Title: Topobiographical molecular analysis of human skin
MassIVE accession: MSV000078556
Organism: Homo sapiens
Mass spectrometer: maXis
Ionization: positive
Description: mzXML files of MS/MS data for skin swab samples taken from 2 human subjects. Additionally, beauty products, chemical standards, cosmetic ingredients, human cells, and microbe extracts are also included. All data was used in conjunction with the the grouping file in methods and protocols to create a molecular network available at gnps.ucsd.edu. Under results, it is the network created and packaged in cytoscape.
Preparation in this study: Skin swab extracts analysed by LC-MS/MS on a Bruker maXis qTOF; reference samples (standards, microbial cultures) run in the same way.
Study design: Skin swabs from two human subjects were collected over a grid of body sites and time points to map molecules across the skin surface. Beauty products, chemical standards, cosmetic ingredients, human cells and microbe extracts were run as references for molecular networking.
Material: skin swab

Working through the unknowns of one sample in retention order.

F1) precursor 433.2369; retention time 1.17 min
m_z = 422.179 h = 50
m_z = 414.072 h = 46
m_z = 399.118 h = 50
m_z = 392.197 h = 46
m_z = 387.036 h = 52
m_z = 275.980 h = 57
m_z = 250.962 h = 44
m_z = 249.094 h = 44
m_z = 233.080 h = 46 assignment = C13H13O4+
m_z = 230.159 h = 46
m_z = 227.076 h = 89
m_z = 214.161 h = 46
m_z = 208.106 h = 44
m_z = 207.106 h = 52
m_z = 206.100 h = 336
m_z = 205.097 h = 999 assignment = C11H13N2O2+
m_z = 202.112 h = 46
m_z = 189.073 h = 52
m_z = 188.070 h = 879 assignment = C11H10NO2+
m_z = 160.093 h = 41
m_z = 159.099 h = 50 assignment = C8H15O3+
m_z = 147.063 h = 46
m_z = 146.060 h = 436 assignment = C9H8NO+
m_z = 144.079 h = 122 assignment = C10H10N+
m_z = 143.072 h = 94
m_z = 142.067 h = 50
m_z = 132.080 h = 116 assignment = C9H10N+
m_z = 118.065 h = 146 assignment = C8H8N+
Assignment: Tentative composition C23H33N2O6+.

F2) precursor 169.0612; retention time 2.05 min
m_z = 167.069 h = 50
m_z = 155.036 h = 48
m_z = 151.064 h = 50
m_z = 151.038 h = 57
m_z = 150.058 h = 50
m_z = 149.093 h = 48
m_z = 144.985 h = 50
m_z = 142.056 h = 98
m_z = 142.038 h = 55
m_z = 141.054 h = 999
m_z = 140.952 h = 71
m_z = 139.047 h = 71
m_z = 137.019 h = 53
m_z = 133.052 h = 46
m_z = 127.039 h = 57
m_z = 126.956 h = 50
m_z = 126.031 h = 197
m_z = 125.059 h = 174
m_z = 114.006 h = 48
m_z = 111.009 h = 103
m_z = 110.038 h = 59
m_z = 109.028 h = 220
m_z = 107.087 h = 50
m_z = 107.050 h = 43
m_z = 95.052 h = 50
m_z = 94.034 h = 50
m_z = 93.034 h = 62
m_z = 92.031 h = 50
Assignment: Tentative composition C7H9N2O3+.

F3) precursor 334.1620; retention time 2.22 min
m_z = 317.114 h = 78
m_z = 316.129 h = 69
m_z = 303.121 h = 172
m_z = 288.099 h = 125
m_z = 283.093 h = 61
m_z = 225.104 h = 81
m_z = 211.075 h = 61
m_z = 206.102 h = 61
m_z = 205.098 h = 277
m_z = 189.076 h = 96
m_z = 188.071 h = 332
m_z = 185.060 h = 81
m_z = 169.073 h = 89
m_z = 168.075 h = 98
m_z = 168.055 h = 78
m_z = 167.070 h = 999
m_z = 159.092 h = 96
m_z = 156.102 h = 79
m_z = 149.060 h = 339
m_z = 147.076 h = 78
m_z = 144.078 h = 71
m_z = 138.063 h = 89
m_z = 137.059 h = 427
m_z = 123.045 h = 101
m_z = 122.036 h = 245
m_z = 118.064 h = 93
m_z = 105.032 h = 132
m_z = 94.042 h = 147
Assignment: Probably not a sample metabolite as such: calcium adduct ion, CaC12H31O6Na+.

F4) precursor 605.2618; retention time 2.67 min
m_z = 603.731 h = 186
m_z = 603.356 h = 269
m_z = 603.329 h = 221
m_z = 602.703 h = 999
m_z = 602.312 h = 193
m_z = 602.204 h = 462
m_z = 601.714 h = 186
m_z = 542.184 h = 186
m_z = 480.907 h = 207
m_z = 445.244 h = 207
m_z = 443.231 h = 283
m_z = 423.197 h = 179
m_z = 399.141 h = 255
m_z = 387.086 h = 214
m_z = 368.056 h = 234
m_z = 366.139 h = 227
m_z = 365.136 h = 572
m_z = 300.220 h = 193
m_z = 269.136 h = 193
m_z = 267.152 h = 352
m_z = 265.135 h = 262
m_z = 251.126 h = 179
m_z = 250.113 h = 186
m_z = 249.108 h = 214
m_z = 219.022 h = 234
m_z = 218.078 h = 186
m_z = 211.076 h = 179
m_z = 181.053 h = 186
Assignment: Tentative composition C29H42NaO12+. Another ion of the same compound would help confirm this.

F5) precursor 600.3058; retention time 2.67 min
m_z = 553.292 h = 52
m_z = 481.919 h = 46
m_z = 466.750 h = 46
m_z = 443.234 h = 60
m_z = 430.240 h = 51 assignment = C21H36NO8+
m_z = 268.125 h = 57
m_z = 267.121 h = 741 assignment = C14H19O5+
m_z = 251.124 h = 168 assignment = C14H19O4+
m_z = 250.119 h = 173
m_z = 249.113 h = 999 assignment = C14H17O4+
m_z = 232.102 h = 59
m_z = 231.095 h = 57
m_z = 221.092 h = 51 assignment = C16H13O+
m_z = 219.099 h = 59 assignment = C13H15O3+
m_z = 217.069 h = 60 assignment = C9H13O6+
m_z = 204.076 h = 112
m_z = 190.060 h = 51
m_z = 187.075 h = 57 assignment = C12H11O2+
m_z = 181.060 h = 44
m_z = 173.088 h = 44
m_z = 161.096 h = 80 assignment = C11H13O+
m_z = 160.082 h = 46
m_z = 159.078 h = 88 assignment = C11H11O+
m_z = 158.071 h = 67
m_z = 144.057 h = 51
m_z = 137.065 h = 49
m_z = 131.085 h = 51 assignment = C10H11+
m_z = 112.105 h = 46
Assignment: Tentative composition C29H46NO12+. This scan alone may not settle the call.

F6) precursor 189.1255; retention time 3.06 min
m_z = 187.112 h = 26
m_z = 172.104 h = 66
m_z = 171.101 h = 551
m_z = 158.089 h = 22
m_z = 153.091 h = 145
m_z = 147.121 h = 22
m_z = 147.046 h = 21
m_z = 146.061 h = 20
m_z = 143.107 h = 106
m_z = 135.080 h = 72 assignment = C9H11O+ (C4H6 lost)
m_z = 133.101 h = 61 assignment = C10H13+ (C3H4O lost)
m_z = 129.035 h = 20
m_z = 126.100 h = 88
m_z = 125.096 h = 999 assignment = C8H13O+ (C5H4 lost)
m_z = 112.048 h = 25
m_z = 111.079 h = 27
m_z = 107.085 h = 197 assignment = C8H11+ (C5H6O lost)
m_z = 101.059 h = 26
m_z = 97.101 h = 222 assignment = C7H13+ (C6H4O lost)
Assignment: Tentative composition C13H17O+. Possibly formed in the source.

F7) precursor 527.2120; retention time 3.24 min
m_z = 524.291 h = 94
m_z = 456.229 h = 86
m_z = 443.079 h = 88
m_z = 419.128 h = 74
m_z = 343.099 h = 288 assignment = C15H19O9+
m_z = 325.093 h = 134 assignment = C15H17O8+
m_z = 317.135 h = 114 assignment = C18H21O5+
m_z = 275.097 h = 77 assignment = C8H19O10+
m_z = 274.130 h = 74
m_z = 232.094 h = 74
m_z = 200.067 h = 108
m_z = 199.055 h = 200
m_z = 197.016 h = 106
m_z = 189.060 h = 74
m_z = 186.081 h = 106
m_z = 185.080 h = 357 assignment = C9H13O4+
m_z = 183.104 h = 74
m_z = 182.053 h = 128
m_z = 181.050 h = 999 assignment = C9H9O4+
m_z = 160.997 h = 71
m_z = 155.066 h = 94
m_z = 154.062 h = 146
m_z = 153.053 h = 263 assignment = C8H9O3+
m_z = 145.023 h = 71
m_z = 140.045 h = 71
m_z = 125.060 h = 217 assignment = C7H9O2+
m_z = 110.036 h = 86
m_z = 105.034 h = 74 assignment = C7H5O+
Assignment: Tentative composition C25H35O12+. Another ion of the same compound would help confirm this.

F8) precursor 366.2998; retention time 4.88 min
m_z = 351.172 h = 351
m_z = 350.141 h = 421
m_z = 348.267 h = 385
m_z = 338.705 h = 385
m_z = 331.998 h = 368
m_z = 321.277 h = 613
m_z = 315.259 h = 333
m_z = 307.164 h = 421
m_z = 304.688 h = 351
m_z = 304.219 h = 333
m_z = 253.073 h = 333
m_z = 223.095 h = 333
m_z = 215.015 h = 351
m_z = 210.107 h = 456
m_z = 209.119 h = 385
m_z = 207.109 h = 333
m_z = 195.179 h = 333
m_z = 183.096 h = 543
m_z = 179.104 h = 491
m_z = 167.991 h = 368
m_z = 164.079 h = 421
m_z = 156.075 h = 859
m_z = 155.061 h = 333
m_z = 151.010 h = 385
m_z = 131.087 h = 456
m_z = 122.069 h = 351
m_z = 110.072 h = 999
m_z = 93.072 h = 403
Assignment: Tentative composition C22H40NO3+.

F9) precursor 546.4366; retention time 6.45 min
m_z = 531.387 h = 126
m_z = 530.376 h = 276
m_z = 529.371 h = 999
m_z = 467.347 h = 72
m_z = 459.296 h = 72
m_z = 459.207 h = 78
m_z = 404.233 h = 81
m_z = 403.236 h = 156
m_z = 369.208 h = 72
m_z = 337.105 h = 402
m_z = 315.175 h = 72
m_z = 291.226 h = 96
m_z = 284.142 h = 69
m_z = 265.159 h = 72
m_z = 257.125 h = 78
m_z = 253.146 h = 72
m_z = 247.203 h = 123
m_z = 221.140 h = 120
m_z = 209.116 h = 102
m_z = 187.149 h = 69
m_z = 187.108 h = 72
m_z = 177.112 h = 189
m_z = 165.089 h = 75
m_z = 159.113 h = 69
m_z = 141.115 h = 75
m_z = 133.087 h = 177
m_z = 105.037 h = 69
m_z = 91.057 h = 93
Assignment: Tentative composition C30H60NO7+. This scan alone may not settle the call. Some main peaks are unassigned, so the spectrum may be mixed.

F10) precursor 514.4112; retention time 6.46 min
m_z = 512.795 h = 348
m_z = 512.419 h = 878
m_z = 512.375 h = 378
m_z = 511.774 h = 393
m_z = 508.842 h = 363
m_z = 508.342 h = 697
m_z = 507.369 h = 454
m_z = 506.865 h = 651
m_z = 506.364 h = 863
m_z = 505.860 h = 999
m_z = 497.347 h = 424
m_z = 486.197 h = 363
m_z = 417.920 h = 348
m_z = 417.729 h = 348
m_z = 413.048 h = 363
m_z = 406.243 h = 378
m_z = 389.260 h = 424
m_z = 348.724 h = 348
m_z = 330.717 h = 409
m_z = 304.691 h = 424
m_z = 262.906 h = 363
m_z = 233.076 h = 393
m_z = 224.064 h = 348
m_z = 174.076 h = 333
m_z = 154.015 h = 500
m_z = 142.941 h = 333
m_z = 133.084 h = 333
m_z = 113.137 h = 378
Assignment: Tentative composition C26H58NO8+. The selected precursor is its M+2 isotope peak.

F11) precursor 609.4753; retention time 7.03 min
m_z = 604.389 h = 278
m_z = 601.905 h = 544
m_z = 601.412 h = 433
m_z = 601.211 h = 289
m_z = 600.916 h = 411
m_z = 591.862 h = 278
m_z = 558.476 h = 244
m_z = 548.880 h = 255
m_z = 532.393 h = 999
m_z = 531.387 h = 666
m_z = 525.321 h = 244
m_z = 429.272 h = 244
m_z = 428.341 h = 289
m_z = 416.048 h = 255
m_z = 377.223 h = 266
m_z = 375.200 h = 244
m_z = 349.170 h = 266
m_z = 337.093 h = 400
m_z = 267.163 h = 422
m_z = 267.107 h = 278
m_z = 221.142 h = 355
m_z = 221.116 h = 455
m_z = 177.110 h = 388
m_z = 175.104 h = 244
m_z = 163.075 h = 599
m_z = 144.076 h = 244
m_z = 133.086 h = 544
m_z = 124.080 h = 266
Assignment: Tentative composition C34H66NaO7+. Another ion of the same compound would help confirm this.

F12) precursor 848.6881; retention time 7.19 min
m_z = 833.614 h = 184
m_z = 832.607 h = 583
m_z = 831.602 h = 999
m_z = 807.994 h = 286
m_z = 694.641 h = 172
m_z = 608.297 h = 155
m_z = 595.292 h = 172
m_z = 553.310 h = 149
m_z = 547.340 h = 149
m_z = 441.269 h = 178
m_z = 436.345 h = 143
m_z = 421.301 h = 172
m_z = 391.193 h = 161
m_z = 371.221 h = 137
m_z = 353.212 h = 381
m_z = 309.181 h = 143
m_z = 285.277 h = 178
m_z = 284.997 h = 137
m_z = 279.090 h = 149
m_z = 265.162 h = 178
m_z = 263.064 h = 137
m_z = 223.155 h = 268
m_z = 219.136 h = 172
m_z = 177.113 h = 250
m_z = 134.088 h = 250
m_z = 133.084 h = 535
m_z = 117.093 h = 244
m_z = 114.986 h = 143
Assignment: Tentative composition C46H94N3O10+. Another ion of the same compound would help confirm this.
